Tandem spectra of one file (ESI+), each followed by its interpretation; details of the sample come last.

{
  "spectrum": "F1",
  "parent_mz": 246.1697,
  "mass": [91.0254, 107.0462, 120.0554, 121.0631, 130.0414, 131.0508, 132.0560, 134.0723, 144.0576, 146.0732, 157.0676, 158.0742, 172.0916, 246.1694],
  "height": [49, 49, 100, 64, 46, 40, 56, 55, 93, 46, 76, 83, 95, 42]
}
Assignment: Small ions: 120.0554 C6H6N3+. RT 173 s.

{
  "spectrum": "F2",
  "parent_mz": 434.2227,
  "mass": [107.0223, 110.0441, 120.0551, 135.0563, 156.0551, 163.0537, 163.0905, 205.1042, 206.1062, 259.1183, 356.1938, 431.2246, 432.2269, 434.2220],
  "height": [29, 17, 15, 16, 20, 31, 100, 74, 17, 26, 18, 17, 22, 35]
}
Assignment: Small ions: 156.0551 C9H6N3+, 120.0551 C6H6N3+. RT 175 s.

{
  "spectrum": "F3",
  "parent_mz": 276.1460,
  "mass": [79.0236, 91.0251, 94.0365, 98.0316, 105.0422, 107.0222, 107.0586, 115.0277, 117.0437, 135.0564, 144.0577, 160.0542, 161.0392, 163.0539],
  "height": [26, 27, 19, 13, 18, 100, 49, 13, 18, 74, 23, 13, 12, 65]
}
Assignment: Not annotated. RT 179 s.

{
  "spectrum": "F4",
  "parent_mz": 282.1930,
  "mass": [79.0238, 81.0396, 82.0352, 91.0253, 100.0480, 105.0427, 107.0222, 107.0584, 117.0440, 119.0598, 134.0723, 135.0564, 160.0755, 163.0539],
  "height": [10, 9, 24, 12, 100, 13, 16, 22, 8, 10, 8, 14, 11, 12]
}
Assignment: Small ions: 119.0598 C7H7N2+, 117.0440 C7H5N2+. RT 179 s.

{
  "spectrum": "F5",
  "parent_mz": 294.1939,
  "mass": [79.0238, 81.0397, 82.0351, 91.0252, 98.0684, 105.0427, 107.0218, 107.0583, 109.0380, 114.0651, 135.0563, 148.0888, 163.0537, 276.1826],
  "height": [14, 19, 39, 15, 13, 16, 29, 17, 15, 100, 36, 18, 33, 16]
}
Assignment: Precursor loses H2O to 276.1826. RT 182 s.

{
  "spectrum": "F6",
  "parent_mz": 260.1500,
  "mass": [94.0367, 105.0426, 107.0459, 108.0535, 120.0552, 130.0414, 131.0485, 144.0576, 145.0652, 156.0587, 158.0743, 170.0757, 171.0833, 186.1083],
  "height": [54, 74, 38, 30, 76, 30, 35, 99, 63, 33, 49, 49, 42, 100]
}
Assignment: Small ions: 120.0552 C6H6N3+. RT 188 s.

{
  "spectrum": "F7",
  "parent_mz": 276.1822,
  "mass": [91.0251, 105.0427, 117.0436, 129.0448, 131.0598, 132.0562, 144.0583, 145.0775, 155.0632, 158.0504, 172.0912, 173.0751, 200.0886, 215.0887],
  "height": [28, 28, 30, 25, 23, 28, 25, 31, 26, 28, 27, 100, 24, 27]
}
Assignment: Small ions: 131.0598 C8H7N2+, 129.0448 C8H5N2+. RT 188 s.

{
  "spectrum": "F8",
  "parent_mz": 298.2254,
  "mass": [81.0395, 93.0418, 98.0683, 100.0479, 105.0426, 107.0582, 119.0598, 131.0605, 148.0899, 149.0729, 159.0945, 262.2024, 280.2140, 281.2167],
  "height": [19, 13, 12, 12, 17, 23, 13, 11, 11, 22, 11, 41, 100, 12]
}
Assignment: Precursor loses H2O to 280.2140, 2 H2O to 262.2024. Small ions: 119.0598 C7H7N2+. RT 191 s.

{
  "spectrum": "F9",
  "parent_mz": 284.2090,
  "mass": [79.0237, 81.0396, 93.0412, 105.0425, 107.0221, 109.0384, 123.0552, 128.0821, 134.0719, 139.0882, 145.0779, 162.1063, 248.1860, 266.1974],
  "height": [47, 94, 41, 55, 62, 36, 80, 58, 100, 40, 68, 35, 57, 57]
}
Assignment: Precursor loses H2O to 266.1974. RT 193 s.

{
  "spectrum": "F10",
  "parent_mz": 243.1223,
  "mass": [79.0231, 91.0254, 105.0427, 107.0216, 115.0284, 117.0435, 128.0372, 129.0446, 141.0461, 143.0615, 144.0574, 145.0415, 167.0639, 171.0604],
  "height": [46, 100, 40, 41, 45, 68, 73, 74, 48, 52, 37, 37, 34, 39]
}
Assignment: Small ions: 129.0446 C8H5N2+. RT 195 s.

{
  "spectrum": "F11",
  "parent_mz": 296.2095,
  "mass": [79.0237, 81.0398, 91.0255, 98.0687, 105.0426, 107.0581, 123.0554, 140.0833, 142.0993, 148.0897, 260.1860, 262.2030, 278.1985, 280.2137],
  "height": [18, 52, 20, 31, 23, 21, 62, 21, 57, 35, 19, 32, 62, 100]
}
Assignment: Precursor loses H2O to 278.1985. Small ions: 123.0554 C6H7N2O+. Tentative formulas, best first: C14H26N5O2+, score 0.09. RT 196 s.

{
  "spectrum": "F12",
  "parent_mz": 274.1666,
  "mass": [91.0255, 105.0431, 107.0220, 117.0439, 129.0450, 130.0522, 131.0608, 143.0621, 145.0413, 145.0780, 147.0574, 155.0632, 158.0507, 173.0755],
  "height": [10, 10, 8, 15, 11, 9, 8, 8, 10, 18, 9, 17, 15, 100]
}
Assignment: Small ions: 131.0608 C8H7N2+, 129.0450 C8H5N2+, 117.0439 C7H5N2+. RT 197 s.

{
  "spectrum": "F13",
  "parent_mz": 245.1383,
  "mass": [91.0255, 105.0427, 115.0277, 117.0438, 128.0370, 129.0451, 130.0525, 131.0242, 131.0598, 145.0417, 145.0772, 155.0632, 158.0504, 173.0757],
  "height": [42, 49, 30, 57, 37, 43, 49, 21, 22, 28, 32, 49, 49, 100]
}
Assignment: Small ions: 131.0598 C8H7N2+, 129.0451 C8H5N2+. RT 198 s.

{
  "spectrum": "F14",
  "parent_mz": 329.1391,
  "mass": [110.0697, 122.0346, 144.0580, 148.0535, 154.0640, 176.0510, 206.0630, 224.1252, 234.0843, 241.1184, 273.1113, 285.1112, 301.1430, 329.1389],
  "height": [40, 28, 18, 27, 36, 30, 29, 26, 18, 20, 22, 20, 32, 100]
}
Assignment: Ion formula probably C19H21O5+. Some main peaks are unassigned, so the spectrum may be mixed. RT 199 s.

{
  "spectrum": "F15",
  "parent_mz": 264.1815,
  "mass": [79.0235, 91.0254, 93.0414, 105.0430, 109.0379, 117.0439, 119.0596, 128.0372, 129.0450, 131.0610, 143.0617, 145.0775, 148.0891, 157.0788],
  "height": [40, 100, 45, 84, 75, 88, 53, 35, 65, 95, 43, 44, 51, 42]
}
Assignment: Small ions: 119.0596 C7H7N2+, 117.0439 C7H5N2+. RT 200 s.

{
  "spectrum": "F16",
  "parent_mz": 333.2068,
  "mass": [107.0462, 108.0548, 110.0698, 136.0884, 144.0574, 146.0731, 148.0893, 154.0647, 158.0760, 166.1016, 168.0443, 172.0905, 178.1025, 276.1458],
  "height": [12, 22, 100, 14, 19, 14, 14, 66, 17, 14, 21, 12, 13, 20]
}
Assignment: Small ions: 108.0548 C5H6N3+. RT 200 s.

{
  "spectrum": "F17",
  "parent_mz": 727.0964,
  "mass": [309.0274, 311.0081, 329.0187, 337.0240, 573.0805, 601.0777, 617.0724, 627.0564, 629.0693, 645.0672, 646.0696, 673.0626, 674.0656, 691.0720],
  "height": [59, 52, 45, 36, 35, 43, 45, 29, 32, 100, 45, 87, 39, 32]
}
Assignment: Precursor loses 2 H2O to 691.0720, 3 H2O to 673.0626. RT 201 s.

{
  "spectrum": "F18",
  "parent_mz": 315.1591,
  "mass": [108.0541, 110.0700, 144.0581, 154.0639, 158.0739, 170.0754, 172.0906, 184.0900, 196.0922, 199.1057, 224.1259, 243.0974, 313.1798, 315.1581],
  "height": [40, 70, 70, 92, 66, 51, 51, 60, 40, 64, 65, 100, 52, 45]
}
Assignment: Unassigned. RT 204 s.

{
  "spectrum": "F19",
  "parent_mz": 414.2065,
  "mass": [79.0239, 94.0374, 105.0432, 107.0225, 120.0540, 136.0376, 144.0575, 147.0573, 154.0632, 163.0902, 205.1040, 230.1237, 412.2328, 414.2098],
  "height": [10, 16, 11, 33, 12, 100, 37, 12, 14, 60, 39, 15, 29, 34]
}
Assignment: No confident match or formula. RT 204 s.

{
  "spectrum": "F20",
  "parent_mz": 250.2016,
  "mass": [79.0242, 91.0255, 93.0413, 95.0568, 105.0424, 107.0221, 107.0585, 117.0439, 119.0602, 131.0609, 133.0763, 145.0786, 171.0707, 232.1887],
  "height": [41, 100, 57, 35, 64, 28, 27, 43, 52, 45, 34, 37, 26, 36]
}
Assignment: Small ions: 133.0763 C8H9N2+, 119.0602 C7H7N2+. Tentative formulas, best first: C12H28NO4+, score 0.30. RT 205 s.

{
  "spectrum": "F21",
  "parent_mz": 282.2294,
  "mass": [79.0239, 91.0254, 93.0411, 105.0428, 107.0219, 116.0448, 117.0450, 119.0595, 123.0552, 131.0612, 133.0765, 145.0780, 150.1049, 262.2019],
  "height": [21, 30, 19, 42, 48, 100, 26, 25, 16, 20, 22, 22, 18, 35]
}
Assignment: No annotation. RT 209 s.

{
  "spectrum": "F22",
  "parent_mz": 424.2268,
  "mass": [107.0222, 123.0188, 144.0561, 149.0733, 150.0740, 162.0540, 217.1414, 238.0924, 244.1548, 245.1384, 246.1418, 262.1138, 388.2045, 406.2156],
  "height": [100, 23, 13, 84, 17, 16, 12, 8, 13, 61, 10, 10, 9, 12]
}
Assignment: Precursor loses H2O to 406.2156. Small ions: 123.0188 C5H3N2O2+. RT 210 s.

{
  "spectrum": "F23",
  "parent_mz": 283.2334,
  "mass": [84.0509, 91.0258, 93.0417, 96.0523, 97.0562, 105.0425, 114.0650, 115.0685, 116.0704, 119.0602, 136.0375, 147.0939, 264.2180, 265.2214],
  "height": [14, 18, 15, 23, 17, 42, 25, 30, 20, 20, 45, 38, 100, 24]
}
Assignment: No annotation. RT 214 s.

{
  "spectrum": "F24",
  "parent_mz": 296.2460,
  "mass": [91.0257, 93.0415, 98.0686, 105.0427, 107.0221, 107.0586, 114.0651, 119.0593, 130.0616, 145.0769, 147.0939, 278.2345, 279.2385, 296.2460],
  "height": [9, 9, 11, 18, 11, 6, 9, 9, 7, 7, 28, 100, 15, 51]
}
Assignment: Precursor loses H2O to 278.2345. RT 215 s.

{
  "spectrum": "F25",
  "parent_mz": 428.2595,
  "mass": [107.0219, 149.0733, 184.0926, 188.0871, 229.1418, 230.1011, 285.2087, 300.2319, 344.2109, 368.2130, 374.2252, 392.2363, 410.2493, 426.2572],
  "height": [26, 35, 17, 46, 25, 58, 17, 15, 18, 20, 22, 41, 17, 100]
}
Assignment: Precursor loses H2O to 410.2493, 2 H2O to 392.2363, 3 H2O to 374.2252. RT 219 s.

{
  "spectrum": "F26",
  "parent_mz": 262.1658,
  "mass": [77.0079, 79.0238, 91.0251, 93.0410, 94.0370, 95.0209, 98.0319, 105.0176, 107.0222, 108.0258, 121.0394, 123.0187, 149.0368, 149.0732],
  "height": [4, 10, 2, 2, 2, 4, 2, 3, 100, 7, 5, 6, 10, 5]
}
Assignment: Tentative formulas, best first: C12H24NO5+, score 0.20. RT 219 s.

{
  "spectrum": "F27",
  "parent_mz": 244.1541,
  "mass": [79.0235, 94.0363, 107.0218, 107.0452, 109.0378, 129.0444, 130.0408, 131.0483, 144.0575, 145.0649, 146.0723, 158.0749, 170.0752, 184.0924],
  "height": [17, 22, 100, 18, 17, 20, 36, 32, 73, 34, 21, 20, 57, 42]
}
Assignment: Small ions: 129.0444 C8H5N2+. RT 220 s.

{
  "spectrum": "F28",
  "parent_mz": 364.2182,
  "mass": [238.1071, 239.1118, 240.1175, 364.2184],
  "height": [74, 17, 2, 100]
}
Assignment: Not annotated. RT 221 s.

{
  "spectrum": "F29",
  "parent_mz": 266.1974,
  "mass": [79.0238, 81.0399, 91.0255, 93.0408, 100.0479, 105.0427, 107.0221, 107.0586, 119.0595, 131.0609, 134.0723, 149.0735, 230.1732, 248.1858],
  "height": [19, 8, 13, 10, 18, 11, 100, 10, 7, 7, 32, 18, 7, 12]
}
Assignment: Precursor loses H2O to 248.1858. Small ions: 119.0595 C7H7N2+. Tentative formulas, best first: C12H28NO5+, score 0.41. RT 221 s.

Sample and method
Source: Chalciporus piperatus
MS platform: impact HD
Setting: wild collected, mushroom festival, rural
Material: mushroom fruiting body tissue
Extract: methanol
Data set: Mount Pisgah Mushrooms 2019 Samples
